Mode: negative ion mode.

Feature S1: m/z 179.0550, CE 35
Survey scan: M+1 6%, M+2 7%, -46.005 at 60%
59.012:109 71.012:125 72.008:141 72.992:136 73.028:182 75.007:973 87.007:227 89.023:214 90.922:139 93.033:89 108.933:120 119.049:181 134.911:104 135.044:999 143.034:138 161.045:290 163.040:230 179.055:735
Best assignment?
Neutral losses: H2O to 161.045, 2 H2O to 143.034. tR 5.8 min.

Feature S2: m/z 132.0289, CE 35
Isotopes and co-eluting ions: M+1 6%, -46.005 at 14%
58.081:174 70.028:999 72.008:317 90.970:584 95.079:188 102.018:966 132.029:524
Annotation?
Neutral losses: CH2O to 102.018, C2H4O2 to 72.008. tR 5.8 min.

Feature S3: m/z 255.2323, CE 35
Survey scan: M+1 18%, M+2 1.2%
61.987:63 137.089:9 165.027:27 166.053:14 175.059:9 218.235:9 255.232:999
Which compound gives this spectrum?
Ion formula probably C16H31O2-. tR 5.8 min.

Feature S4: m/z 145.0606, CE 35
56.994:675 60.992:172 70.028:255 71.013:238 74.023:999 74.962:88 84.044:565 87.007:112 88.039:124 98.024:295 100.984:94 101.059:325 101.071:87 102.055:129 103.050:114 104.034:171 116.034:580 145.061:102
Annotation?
No confident match or formula. The spectrum may be mixed. tR 5.9 min.

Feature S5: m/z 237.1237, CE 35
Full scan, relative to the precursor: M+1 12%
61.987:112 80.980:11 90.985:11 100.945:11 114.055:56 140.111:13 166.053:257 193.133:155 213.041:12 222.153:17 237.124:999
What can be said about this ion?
Ion formula probably C12H17N2O3-. This scan alone may not settle the call. tR 5.9 min.

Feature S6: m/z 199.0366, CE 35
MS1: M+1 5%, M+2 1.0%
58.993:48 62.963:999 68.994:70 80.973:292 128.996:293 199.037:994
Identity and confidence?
Ion formula probably C5H12O6P-. tR 6.0 min.

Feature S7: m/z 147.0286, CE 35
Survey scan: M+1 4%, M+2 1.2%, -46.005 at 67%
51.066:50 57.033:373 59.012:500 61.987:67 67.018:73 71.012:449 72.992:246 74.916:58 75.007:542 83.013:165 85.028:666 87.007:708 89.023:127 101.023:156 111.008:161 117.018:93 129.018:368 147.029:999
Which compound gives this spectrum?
Neutral losses: H2O to 129.018, 2 H2O to 111.008, C2H4O2 to 87.007, CH2O2 + H2O to 83.013. tR 6.0 min.

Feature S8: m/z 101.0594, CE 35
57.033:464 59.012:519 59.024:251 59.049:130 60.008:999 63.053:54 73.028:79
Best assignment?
Neutral losses: C3H6 to 59.012. The spectrum may be mixed. tR 6.1 min.

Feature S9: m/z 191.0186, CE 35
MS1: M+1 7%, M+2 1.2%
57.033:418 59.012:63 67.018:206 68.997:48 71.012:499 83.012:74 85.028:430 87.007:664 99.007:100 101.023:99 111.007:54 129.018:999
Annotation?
Composition C6H7O7-; not identified further. tR 6.2 min.

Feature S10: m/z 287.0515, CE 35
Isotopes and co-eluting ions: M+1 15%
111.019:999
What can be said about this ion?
Ion formula probably C10H11N2O8-. tR 6.2 min.

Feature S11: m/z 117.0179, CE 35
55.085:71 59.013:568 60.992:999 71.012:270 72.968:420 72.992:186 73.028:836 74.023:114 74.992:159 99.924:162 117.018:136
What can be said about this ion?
Neutral losses: CO2 to 73.028. The spectrum may be mixed. tR 6.2 min.

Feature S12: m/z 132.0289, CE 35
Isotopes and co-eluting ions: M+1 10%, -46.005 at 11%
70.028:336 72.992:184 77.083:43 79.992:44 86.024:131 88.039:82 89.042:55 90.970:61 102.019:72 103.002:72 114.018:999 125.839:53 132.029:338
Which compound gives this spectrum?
Neutral losses: H2O to 114.018, CH2O2 to 86.024. tR 6.2 min.

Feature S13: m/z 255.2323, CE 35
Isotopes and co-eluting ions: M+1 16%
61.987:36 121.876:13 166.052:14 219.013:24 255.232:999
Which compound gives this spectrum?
Ion formula probably C16H31O2-. tR 6.3 min.

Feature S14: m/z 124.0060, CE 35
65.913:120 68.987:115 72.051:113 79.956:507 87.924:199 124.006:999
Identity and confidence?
Likely inorganic or metal-containing ion. The spectrum may be mixed. tR 6.3 min.

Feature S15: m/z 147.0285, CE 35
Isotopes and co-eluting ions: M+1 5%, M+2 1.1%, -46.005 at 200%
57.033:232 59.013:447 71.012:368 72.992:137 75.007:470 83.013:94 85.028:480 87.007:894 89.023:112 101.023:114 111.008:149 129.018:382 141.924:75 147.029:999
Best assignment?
Neutral losses: H2O to 129.018, 2 H2O to 111.008, CH2O2 to 101.023, C2H4O2 to 87.007. tR 6.5 min.

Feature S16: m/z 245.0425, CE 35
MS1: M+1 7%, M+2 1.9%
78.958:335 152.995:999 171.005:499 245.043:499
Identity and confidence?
Ion formula probably C6H14O8P-. The call may need more than this one scan. tR 6.5 min.

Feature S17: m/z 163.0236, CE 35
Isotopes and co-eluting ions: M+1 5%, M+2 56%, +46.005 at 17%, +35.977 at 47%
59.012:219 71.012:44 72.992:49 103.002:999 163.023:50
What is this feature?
Composition C5H7O6-; not identified further. tR 6.5 min.

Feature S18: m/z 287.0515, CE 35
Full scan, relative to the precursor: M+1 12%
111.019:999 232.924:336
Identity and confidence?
Ion formula probably C10H11N2O8-. This scan alone may not settle the call. tR 6.6 min.

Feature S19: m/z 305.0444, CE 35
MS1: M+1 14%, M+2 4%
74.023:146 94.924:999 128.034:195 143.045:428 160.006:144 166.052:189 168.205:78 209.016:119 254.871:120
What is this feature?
Ion formula probably C10H13N2O7S-. This scan alone may not settle the call. tR 6.6 min.

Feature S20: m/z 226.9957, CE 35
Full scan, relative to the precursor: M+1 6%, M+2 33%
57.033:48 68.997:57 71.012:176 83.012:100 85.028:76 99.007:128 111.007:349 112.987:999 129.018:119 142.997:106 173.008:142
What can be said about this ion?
Composition C6H8ClO7-; not identified further. This ion alone may not settle the call. tR 6.6 min.

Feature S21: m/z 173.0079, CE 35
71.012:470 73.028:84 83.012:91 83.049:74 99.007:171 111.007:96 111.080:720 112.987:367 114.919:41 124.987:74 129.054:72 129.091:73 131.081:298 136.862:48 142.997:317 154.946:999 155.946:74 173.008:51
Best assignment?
Composition C6H5O6-; not identified further. This scan alone may not settle the call. The spectrum may be mixed. tR 6.7 min.

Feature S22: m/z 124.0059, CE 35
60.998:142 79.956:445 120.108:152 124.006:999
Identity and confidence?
Likely inorganic or metal-containing ion. This scan alone may not settle the call. The spectrum may be mixed. tR 6.7 min.

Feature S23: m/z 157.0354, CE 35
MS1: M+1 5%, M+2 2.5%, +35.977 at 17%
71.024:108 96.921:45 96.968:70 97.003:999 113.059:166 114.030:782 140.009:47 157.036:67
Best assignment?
Ion formula probably C4H5N4O3-. The call may need more than this one scan. tR 6.7 min.

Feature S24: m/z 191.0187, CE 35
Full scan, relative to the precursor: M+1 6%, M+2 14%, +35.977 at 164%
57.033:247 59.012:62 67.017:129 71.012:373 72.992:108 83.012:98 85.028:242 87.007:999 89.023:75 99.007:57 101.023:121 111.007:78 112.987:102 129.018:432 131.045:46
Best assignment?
Ion C6H7O7-, likely [M-H]- of C6H8O7; structure open. tR 6.7 min.

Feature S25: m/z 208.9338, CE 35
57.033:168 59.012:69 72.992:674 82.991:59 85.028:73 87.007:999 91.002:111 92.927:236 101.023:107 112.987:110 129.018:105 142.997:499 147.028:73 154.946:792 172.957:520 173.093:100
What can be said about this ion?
Neutral losses: HCl to 172.957. tR 6.8 min.

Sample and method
Organism: Mus musculus
Mass spectrometer: Thermo Q Exactive Orbitrap
Material: fetal brain
Genotype: wild type dam
Time: embryonic day 10
Treatment: 13C-glucose infusion of dam for 3 hours
Health: normal pregnancy (euglycemic)
Data set: Atlas of fetal metabolism during mid-to-late gestation and diabetic pregnancy!
